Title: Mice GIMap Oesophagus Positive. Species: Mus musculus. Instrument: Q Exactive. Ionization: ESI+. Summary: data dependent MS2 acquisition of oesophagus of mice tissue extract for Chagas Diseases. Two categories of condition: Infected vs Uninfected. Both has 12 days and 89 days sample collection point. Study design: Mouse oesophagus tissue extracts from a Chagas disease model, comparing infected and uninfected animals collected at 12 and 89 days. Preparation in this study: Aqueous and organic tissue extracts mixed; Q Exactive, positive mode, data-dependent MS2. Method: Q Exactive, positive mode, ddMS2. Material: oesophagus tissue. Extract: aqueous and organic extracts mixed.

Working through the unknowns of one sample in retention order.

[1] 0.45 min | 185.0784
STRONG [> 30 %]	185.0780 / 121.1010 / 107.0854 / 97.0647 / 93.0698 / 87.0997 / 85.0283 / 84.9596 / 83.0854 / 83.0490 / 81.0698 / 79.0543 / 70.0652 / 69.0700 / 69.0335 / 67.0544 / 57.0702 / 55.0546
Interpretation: By mass alone: 83.0854 C6H11+, 69.0700 C5H9+, 57.0702 C4H9+, 55.0546 C4H7+.

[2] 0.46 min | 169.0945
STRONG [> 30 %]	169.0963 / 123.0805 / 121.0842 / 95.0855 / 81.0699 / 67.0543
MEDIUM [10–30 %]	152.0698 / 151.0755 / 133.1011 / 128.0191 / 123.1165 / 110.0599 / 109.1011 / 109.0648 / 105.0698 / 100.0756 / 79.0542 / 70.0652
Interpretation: By mass alone: 100.0756 C5H10NO+, 70.0652 C4H8N+.

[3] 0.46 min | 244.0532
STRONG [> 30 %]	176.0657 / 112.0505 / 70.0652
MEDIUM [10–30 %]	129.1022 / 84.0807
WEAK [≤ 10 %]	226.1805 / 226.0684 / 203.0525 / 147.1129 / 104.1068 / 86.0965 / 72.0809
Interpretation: By mass alone: 112.0505 C4H6N3O+.

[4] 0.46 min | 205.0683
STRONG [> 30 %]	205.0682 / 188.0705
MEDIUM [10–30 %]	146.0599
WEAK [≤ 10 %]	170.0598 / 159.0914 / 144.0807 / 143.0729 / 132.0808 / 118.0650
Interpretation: Ion formula probably C6H14NaO6+.

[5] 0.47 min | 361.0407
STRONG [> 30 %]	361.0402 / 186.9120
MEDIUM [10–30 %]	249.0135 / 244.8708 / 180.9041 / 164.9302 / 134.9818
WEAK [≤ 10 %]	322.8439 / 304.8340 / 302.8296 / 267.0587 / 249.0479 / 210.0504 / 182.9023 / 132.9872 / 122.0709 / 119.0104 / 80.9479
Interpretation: Ion formula probably C10H15N2NaO9P+.

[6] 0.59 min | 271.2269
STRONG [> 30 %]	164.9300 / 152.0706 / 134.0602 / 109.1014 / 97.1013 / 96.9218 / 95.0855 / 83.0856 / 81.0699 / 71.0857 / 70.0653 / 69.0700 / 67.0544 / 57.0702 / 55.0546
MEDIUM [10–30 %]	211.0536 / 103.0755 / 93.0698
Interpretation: By mass alone: 109.1014 C8H13+, 103.0755 C5H11O2+, 97.1013 C7H13+, 95.0855 C7H11+, 83.0856 C6H11+, 81.0699 C6H9+, 71.0857 C5H11+, 70.0653 C4H8N+, 69.0700 C5H9+, 67.0544 C5H7+, 57.0702 C4H9+, 55.0546 C4H7+.

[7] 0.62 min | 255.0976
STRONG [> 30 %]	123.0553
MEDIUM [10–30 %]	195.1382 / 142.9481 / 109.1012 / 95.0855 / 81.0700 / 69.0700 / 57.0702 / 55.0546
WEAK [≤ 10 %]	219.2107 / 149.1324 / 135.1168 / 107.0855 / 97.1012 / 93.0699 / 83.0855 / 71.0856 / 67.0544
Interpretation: Ion formula probably C11H15N2O5+. Estimated probability 0.89.
Fragment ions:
  55.0546 = C4H7+
  57.0702 = C4H9+ loss of C7H6N2O5
  67.0544 = C5H7+ loss of C6H8N2O5
  69.0700 = C5H9+ loss of C6H6N2O5
  71.0856 = C5H11+ loss of C6H4N2O5
  81.0700 = C6H9+ loss of C5H6N2O5
  83.0855 = C6H11+ loss of C5H4N2O5
  93.0699 = C7H9+ loss of C4H6N2O5
  95.0855 = C7H11+ loss of C4H4N2O5
  97.1012 = C7H13+ loss of C4H2N2O5
  107.0855 = C8H11+ loss of C3H4N2O5
  109.1012 = C8H13+ loss of C3H2N2O5
  123.0553 = C6H7N2O+ loss of C5H8O4
  135.1168 = C10H15+ loss of CN2O5

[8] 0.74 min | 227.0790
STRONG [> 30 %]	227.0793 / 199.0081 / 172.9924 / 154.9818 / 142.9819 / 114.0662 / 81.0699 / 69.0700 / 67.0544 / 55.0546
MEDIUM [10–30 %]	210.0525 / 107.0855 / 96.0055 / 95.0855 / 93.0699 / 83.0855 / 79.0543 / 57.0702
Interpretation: Ion formula probably C11H12N2NaO2+. This ion alone may not settle the call. Estimated probability 0.89.
Fragment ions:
  55.0546 = C4H7+ loss of C7H5N2NaO2
  57.0702 = C4H9+ loss of C7H3N2NaO2
  67.0544 = C5H7+ loss of C6H5N2NaO2
  69.0700 = C5H9+ loss of C6H3N2NaO2
  79.0543 = C6H7+ loss of C5H5N2NaO2
  81.0699 = C6H9+ loss of C5H3N2NaO2
  93.0699 = C7H9+ loss of C4H3N2NaO2
  95.0855 = C7H11+ loss of C4HN2NaO2
  96.0055 = C2H3NNaO2+ loss of C9H9N
  107.0855 = C8H11+ loss of C3HN2NaO2
  210.0525 = C11H9NNaO2+ loss of NH3
  227.0793 = precursor

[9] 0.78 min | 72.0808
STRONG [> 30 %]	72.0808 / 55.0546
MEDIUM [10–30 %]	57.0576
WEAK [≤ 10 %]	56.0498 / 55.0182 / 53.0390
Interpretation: Composition C4H10N+; not identified further. Estimated probability 1.00.
Fragment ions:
  55.0546 = C4H7+ loss of NH3
  56.0498 = C3H6N+ loss of CH4
  72.0808 = precursor

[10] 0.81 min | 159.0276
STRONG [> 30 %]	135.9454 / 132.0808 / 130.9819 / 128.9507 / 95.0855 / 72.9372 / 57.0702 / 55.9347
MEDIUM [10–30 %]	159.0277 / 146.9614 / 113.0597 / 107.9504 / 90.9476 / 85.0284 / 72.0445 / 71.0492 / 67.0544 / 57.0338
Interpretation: Losses from the precursor: C2H2O3 to 85.0284. By mass alone: 85.0284 C4H5O2+, 71.0492 C4H7O+, 57.0338 C3H5O+.

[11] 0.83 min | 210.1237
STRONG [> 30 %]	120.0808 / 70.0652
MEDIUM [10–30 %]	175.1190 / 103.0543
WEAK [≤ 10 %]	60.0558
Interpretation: By mass alone: 120.0808 C8H10N+, 103.0543 C8H7+, 70.0652 C4H8N+. Ranked ion formulas (unconfirmed): C10H16N3O2+ 0.49.

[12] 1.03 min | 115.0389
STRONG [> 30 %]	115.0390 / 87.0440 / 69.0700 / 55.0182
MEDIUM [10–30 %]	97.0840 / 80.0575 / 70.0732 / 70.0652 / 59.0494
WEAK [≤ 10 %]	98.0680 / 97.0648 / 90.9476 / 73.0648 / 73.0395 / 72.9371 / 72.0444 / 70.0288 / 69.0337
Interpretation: Losses from the precursor: CO to 87.0440, C2H4O2 to 55.0182. By mass alone: 87.0440 C4H7O2+, 70.0288 C3H4NO+, 69.0337 C4H5O+, 59.0494 C3H7O+, 55.0182 C3H3O+.

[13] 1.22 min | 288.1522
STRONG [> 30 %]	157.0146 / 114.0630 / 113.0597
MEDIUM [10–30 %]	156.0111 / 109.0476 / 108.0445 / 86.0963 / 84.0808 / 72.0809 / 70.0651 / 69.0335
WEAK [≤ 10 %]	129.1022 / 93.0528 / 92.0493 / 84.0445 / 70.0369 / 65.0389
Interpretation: By mass alone: 92.0493 C6H6N+, 86.0963 C5H12N+, 84.0808 C5H10N+, 84.0445 C4H6NO+, 72.0809 C4H10N+, 70.0651 C4H8N+, 69.0335 C4H5O+.

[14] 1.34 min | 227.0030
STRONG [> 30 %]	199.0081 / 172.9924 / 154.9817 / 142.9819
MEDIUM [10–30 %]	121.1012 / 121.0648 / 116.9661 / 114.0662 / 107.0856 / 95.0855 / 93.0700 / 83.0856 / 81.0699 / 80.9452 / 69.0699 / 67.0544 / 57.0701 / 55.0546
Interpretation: Losses from the precursor: CO to 199.0081, C6H10O4 to 80.9452.

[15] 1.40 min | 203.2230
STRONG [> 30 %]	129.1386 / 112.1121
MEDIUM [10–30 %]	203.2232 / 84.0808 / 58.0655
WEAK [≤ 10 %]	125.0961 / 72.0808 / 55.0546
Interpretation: Composition C10H27N4+; not identified further. Estimated probability 1.00.
Fragment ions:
  55.0546 = C4H7+ loss of C6H20N4
  58.0655 = C3H8N+ loss of C7H19N3
  72.0808 = C4H10N+ loss of C6H17N3
  84.0808 = C5H10N+ loss of C5H17N3
  129.1386 = C7H17N2+ loss of C3H10N2
  203.2232 = precursor

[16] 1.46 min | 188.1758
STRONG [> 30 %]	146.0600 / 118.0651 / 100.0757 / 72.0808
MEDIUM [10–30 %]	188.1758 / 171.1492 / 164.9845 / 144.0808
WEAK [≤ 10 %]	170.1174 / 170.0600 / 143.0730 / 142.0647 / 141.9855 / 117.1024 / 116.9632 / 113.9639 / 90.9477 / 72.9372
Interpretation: Ion formula probably C9H22N3O+. This ion alone may not settle the call. Much of the strong signal is not assigned to this ion.

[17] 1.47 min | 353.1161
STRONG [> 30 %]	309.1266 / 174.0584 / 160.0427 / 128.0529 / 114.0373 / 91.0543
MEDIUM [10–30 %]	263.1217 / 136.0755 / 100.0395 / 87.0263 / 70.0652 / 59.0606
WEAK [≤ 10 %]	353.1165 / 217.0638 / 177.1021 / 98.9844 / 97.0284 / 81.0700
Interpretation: Tentatively Benzylpenicilloic acid, CC1(C)SC(C(NC(=O)Cc2ccccc2)C(=O)O)NC1C(=O)O (C16H20N2O5S, [M+H]+). Class: Carboxylic acids and derivatives. Estimated probability 0.69.
Ranked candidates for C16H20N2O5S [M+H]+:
  Benzylpenicilloic acid, CC1(C)SC(C(NC(=O)Cc2ccccc2)C(=O)O)NC1C(=O)O 0.69
  CC1(C)C(C(=O)O)N2C(=O)C(NC(=O)Cc3ccccc3)C2[SH]1O 0.07
  not listed 0.24
Fragment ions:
  59.0606 = C2H7N2+
  70.0652 = C4H8N+
  81.0700 = C6H9+
  87.0263 = C4H7S+
  91.0543 = C7H7+
  97.0284 = C5H5O2+
  100.0395 = C4H6NO2+
  114.0373 = C5H8NS+
  128.0529 = C6H10NS+
  136.0755 = C8H10NO+
  160.0427 = C6H10NO2S+ loss of C10H11NO3
  174.0584 = C7H12NO2S+ loss of C9H9NO3
  177.1021 = C10H13N2O+ loss of C6H8O4S
  217.0638 = C8H13N2O3S+ loss of C8H8O2
  263.1217 = C14H19N2OS+ loss of C2H2O4
  309.1266 = C15H21N2O3S+ loss of CO2
  353.1165 = precursor

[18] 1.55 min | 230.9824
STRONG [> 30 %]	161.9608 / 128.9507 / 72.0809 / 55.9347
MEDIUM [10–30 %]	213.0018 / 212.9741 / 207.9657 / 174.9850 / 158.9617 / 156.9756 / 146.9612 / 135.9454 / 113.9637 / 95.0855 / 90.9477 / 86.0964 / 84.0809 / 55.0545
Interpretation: Likely inorganic or metal-containing ion. Estimated probability 0.80.

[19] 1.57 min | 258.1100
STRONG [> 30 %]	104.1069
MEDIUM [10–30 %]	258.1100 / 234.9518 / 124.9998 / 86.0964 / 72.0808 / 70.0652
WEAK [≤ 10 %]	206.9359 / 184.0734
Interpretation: Ranked ion formulas (unconfirmed): C8H21NO6P+ 0.63; C10H21KNO4+ 0.13. Under C8H21NO6P+: assigned ions: 184.0734 C5H15NO4P+, 124.9998 C2H6O4P+, 104.1069 C5H14NO+, 86.0964 C5H12N+, 72.0808 C4H10N+, 70.0652 C4H8N+. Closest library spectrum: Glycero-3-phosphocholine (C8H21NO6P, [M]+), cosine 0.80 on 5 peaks; too weak to name it.

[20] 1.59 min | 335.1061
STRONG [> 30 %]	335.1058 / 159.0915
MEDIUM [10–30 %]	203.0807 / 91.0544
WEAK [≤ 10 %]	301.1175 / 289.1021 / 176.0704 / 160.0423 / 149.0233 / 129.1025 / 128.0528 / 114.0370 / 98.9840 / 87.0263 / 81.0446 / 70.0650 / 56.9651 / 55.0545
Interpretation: [M+H]+ of C16H18N2O4S; a weak lead is Penicillin G, CC1(C)SC2C(NC(=O)Cc3ccccc3)C(=O)N2C1C(=O)O or something close to it. Estimated probability 0.59.
Ranked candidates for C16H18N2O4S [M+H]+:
  Penicillin G, CC1(C)SC2C(NC(=O)Cc3ccccc3)C(=O)N2C1C(=O)O 0.40
  benzylpenillic acid, CC1(C)SC2C(C(=O)O)N=C(Cc3ccccc3)N2C1C(=O)O 0.34
  benzylpenicillenic acid, CC(C)(S)C(NC=C1N=C(Cc2ccccc2)OC1=O)C(=O)O 0.07
  CC(C)(S)C1C(=O)OC2C(NC(=O)Cc3ccccc3)C(=O)N21 0.04
  CC1(C)SC(C2N=C(Cc3ccccc3)OC2=O)NC1C(=O)O 0.03
  not listed 0.12
Fragment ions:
  55.0545 = C4H7+
  70.0650 = C4H8N+
  81.0446 = C4H5N2+
  87.0263 = C4H7S+
  91.0544 = C7H7+
  114.0370 = C5H8NS+
  128.0528 = C6H10NS+
  129.1025 = C6H13N2O+
  149.0233 = C8H5O3+ loss of C8H14N2OS
  159.0915 = C10H11N2+ loss of C6H8O4S
  160.0423 = C6H10NO2S+ loss of C10H9NO2
  176.0704 = C10H10NO2+ loss of C6H9NO2S
  203.0807 = C11H11N2O2+ loss of C5H8O2S
  301.1175 = C16H17N2O4+ loss of H2S
  335.1058 = precursor

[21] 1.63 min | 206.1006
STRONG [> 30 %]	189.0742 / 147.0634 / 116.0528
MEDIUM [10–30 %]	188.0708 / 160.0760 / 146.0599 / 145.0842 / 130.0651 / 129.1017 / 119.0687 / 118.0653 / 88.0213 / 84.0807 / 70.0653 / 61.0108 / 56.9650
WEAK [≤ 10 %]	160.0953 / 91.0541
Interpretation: Composition C11H13N2O2+; not identified further. The selected precursor is its M+1 isotope peak.

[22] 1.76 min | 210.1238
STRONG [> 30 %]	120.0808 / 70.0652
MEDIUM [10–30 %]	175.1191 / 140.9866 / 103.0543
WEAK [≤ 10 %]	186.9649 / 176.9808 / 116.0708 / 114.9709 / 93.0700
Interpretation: By mass alone: 120.0808 C8H10N+, 103.0543 C8H7+, 70.0652 C4H8N+. Ranked ion formulas (unconfirmed): C10H16N3O2+ 0.25.

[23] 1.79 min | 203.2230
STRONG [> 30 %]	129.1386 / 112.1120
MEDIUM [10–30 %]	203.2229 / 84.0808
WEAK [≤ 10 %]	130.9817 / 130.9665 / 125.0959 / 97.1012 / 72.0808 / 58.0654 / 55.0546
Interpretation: Composition C10H27N4+; not identified further. Class: Organonitrogen compounds. Estimated probability 1.00.
Fragment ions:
  55.0546 = C4H7+ loss of C6H20N4
  58.0654 = C3H8N+ loss of C7H19N3
  72.0808 = C4H10N+ loss of C6H17N3
  84.0808 = C5H10N+ loss of C5H17N3
  97.1012 = C7H13+ loss of C3H14N4
  129.1386 = C7H17N2+ loss of C3H10N2
  203.2229 = precursor

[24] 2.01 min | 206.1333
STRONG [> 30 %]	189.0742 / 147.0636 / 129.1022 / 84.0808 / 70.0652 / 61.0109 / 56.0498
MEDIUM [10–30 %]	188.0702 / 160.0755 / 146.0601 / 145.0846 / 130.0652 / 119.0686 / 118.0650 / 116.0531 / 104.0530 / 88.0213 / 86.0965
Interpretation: By mass alone: 129.1022 C6H13N2O+, 86.0965 C5H12N+, 84.0808 C5H10N+, 70.0652 C4H8N+, 56.0498 C3H6N+.

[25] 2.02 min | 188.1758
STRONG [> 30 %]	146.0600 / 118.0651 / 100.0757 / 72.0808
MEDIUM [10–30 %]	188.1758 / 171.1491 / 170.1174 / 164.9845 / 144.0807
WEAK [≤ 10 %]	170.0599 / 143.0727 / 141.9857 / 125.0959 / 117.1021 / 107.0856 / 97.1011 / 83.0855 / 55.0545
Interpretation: Likely N1-Acetylspermidine, CC(=O)NCCCNCCCCN or a close isomer (C9H21N3O, [M+H]+).
